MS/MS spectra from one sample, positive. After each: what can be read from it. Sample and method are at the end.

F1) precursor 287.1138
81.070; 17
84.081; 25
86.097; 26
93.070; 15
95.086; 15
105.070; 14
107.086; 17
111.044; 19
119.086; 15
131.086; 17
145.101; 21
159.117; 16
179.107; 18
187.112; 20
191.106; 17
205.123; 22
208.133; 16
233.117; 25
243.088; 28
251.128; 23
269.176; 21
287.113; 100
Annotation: Best ion formula, uncertain: C14H15N4O3+. The call may need more than this one scan. Elutes at 2.3 min.
Ranked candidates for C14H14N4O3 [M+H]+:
10-(2-hydroxyethyl)-7,8-dimethylbenzo[g]pteridine-2,4-dione, Cc1cc2nc3c(=O)[nH]c(=O)nc-3n(CCO)c2cc1C: 0.35
not listed: 0.65
Peak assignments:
81.070 = C6H9+
84.081 = C5H10N+
93.070 = C7H9+
95.086 = C7H11+
105.070 = C8H9+
107.086 = C8H11+
111.044 = C6H7O2+
119.086 = C9H11+
131.086 = C10H11+
145.101 = C11H13+
159.117 = C12H15+
191.106 = C12H15O2+ (C2N4O lost)
233.117 = C12H15N3O2+•
243.088 = C12H11N4O2+ (C2H4O lost)
287.113 = precursor

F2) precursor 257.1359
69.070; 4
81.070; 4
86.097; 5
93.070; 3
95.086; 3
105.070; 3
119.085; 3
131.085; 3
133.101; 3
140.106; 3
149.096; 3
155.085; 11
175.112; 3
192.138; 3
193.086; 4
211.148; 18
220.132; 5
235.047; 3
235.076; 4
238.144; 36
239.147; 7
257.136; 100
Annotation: Fragments with one fitting formula: 155.085 C12H11+, 133.101 C10H13+, 131.085 C10H11+, 119.085 C9H11+, 105.070 C8H9+, 95.086 C7H11+, 93.070 C7H9+, 86.097 C5H12N+, 81.070 C6H9+, 69.070 C5H9+. Formula: undetermined. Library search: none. Elutes at 2.3 min.

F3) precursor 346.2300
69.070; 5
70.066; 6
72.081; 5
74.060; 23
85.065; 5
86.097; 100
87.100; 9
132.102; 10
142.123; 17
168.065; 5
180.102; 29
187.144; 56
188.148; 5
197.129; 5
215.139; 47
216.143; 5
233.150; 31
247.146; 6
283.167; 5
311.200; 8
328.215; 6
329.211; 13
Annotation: Fragments with one fitting formula: 86.097 C5H12N+, 74.060 C3H8NO+, 70.066 C4H8N+, 69.070 C5H9+. Possible markers: 86.097 (leucine or isoleucine immonium). Formula: undetermined. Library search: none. Elutes at 2.3 min.

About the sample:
Organism: Rattus norvegicus
Instrument: Q Exactive
This injection: material: feces
Data set: ONR RatStudy
MassIVE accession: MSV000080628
